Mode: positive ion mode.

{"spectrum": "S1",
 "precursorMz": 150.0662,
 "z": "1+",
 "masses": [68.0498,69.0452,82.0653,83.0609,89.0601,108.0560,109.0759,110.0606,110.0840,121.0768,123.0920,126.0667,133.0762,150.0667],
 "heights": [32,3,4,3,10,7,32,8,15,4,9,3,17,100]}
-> Tentative composition C7H8N3O+. RT 6.0 min.

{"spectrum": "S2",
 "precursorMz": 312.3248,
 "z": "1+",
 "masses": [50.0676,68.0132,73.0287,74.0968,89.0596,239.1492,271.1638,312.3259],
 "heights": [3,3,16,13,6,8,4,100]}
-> Tentative composition C20H42NO+. A better scan would help confirm this. RT 6.1 min.

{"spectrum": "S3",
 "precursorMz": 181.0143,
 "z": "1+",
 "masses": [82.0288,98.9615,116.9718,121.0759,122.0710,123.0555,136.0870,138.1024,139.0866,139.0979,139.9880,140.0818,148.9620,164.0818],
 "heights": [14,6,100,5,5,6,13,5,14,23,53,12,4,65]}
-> Reads as inorganic or metal-containing ion. A better scan would help confirm this. RT 6.1 min.

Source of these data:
Acquired on: Q Exactive
Study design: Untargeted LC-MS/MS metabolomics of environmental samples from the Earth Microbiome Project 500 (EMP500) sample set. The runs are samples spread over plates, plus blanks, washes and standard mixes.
Run type: blank
Method: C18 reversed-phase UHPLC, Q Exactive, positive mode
Project: EMP 500 Metabolomics
